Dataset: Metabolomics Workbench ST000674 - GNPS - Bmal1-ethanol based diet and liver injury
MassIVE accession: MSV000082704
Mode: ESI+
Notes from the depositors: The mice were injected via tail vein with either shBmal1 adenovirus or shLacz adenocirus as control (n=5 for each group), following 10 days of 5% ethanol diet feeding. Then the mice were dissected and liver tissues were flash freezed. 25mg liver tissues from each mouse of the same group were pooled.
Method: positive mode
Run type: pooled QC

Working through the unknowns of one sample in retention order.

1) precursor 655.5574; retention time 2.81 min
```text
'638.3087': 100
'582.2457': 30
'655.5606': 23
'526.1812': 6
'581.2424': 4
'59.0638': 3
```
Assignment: Best ion formula, uncertain: C38H75N2O6+. This ion alone may not settle the call. Much of the strong signal is not assigned to this ion.

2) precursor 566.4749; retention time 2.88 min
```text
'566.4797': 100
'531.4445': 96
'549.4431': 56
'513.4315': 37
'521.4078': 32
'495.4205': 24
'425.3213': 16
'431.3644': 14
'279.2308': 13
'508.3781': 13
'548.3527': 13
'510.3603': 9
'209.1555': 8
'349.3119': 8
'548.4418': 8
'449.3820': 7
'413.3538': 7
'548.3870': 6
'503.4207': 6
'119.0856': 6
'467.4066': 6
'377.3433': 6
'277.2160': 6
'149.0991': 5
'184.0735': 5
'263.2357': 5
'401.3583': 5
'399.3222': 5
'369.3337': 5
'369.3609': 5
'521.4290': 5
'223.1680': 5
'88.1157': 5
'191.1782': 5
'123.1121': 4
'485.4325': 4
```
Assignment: Best ion formula, uncertain: C34H64NO5+. (p = 0.63).
Assigned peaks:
  566.4797 C34H64NO5+ precursor
  531.4445 C34H59O4+ (H2O + NH3 lost)
  513.4315 C34H57O3+ (2 H2O + NH3 lost)
  495.4205 C34H55O2+ (H9NO3 lost)
  485.4325 C33H57O2+ (CH7NO3 lost)
  377.3433 C25H45O2+ (C9H19NO3 lost)
  349.3119 C23H41O2+
  279.2308 C18H31O2+
  277.2160 C18H29O2+
  263.2357 C18H31O+
  223.1680 C14H23O2+
  119.0856 C9H11+

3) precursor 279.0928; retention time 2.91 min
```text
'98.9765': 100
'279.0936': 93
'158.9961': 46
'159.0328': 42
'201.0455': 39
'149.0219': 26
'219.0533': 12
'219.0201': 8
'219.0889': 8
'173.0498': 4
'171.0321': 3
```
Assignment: Composition C18H16OP+; not identified further. Much of the strong signal is not assigned to this ion.

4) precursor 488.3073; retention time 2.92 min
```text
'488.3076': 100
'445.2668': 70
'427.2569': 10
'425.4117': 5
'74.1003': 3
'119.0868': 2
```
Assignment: Tentative formulas, best first: C21H46NO11+ 0.15; C23H48NNaO6P+ 0.11.

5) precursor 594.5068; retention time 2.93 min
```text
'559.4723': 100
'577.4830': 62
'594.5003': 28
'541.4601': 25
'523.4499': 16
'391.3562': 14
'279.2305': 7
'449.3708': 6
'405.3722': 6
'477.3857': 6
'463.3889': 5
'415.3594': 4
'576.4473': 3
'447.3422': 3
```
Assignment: Ion C36H68NO5+, likely [M+NH4]+ of C36H64O5; structure open. (p = 0.85).
Assigned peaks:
  577.4830 C36H65O5+ (NH3 lost)
  559.4723 C36H63O4+ (H2O + NH3 lost)
  541.4601 C36H61O3+ (2 H2O + NH3 lost)
  523.4499 C36H59O2+ (H9NO3 lost)
  405.3722 C27H49O2+ (C9H19NO3 lost)
  391.3562 C26H47O2+
  279.2305 C18H31O2+

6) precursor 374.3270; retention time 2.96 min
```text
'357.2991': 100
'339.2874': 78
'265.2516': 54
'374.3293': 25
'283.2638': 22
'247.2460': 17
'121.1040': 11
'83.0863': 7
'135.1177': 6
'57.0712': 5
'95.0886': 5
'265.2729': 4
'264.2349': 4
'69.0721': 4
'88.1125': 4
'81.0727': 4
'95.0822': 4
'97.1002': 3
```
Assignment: Probably MG 18:1, C21H40O4, as [M+NH4]+. (p = 0.89).
Assigned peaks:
  374.3293 C21H44NO4+ precursor
  357.2991 C21H41O4+ (NH3 lost)
  339.2874 C21H39O3+ (H2O + NH3 lost)
  283.2638 C18H35O2+ (C3H9NO2 lost)
  265.2516 C18H33O+ (C3H11NO3 lost)
  135.1177 C10H15+
  83.0863 C6H11+

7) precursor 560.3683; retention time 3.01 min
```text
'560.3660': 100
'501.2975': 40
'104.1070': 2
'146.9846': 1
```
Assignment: Ion C27H56NNaO7P+, likely [M+Na]+ of C27H56NO7P; structure open. (p = 0.95).
Assigned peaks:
  560.3660 C27H56NNaO7P+ precursor
  501.2975 C24H47NaO7P+ (C3H9N lost)
  104.1070 C5H14NO+

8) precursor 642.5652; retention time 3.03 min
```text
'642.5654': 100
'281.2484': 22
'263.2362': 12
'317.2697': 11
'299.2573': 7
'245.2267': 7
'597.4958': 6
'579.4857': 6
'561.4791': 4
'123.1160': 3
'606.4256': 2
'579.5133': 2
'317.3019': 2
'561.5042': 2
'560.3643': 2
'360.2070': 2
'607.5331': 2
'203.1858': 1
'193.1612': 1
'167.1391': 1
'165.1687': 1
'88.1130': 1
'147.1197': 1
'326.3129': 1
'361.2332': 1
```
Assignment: Best ion formula, uncertain: C38H76NO6+. (p = 0.62).
Assigned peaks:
  642.5654 C38H76NO6+ precursor
  607.5331 C38H71O5+ (H2O + NH3 lost)
  317.2697 C18H37O4+
  299.2573 C18H35O3+
  281.2484 C18H33O2+
  263.2362 C18H31O+
  245.2267 C18H29+
  123.1160 C9H15+
Candidates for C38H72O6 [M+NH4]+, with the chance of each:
  4,7-di(decanoyloxy)octyl decanoate, CCCCCCCCCC(=O)OCCCC(CCC(C)OC(=O)CCCCCCCCC)OC(=O)CCCCCCCCC: 7%
  octyl 9,10-di(hexanoyloxy)octadecanoate, CCCCCCCCOC(=O)CCCCCCCC(OC(=O)CCCCC)C(CCCCCCCC)OC(=O)CCCCC: 4%
  something else: 89%

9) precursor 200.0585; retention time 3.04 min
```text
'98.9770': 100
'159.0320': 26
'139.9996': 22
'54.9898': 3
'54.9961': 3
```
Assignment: Probably not a sample metabolite as such: calcium adduct ion, CaC7H14NO3+. (p = 0.58)

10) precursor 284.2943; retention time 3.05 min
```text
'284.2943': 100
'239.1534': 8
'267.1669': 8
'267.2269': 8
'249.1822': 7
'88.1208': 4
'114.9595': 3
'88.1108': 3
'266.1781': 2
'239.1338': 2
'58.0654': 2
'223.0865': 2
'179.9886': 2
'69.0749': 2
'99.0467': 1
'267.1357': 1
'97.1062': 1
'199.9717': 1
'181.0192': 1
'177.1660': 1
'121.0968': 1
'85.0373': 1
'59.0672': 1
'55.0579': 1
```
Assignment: Best ion formula, uncertain: C18H38NO+.

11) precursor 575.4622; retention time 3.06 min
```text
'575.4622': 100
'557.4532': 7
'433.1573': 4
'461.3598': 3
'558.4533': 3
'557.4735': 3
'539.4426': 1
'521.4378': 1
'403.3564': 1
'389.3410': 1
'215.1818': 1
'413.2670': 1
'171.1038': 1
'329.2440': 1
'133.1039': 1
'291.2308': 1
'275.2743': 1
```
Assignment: Losses from the precursor: H2O to 557.4532, 2 H2O to 539.4426.

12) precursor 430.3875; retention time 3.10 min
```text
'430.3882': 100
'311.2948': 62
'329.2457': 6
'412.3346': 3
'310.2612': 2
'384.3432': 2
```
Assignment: Tentative formulas, best first: C25H52NO4+ 0.08.

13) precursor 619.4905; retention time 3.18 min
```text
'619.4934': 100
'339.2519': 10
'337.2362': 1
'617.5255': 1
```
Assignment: Ion C36H68NaO6+, likely [M+Na]+ of C36H68O6; structure open. This ion alone may not settle the call. (p = 0.73)

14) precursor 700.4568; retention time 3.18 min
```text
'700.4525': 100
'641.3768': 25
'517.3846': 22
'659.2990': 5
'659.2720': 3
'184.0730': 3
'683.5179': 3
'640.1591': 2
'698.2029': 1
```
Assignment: Probably PC 27:1;O, C35H68NO9P, as [M+Na]+. (p = 0.83).
Assigned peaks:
  700.4525 C35H68NNaO9P+ precursor
  641.3768 C32H59NaO9P+ (C3H9N lost)

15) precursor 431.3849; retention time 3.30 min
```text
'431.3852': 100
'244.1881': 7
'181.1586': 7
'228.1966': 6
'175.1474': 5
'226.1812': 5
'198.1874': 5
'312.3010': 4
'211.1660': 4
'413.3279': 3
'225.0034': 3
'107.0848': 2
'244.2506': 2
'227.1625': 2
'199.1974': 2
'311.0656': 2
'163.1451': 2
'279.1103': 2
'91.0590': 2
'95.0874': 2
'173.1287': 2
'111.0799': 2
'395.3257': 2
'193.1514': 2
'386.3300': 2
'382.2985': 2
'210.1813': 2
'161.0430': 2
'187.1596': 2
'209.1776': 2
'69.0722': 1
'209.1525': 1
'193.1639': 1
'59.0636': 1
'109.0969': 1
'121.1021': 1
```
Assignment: Losses from the precursor: C2H7N to 386.3300. Low-mass fragments fit 121.1021 C9H13+.

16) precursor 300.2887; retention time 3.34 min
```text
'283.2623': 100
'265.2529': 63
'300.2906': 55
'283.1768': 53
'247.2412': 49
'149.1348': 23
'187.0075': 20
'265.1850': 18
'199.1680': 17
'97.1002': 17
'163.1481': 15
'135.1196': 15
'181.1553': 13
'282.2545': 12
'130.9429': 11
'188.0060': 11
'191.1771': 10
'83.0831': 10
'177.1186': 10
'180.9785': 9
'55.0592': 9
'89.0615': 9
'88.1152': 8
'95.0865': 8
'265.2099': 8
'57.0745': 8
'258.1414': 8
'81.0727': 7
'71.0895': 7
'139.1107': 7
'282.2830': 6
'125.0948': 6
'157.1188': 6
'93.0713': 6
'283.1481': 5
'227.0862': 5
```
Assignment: Best ion formula, uncertain: C18H38NO2+. This ion alone may not settle the call. (p = 0.67).
Assigned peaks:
  300.2906 C18H38NO2+ precursor
  283.2623 C18H35O2+ (NH3 lost)
  265.2529 C18H33O+ (H2O + NH3 lost)
  247.2412 C18H31+ (2 H2O + NH3 lost)
  163.1481 C12H19+ (C6H19NO2 lost)
  97.1002 C7H13+
  95.0865 C7H11+
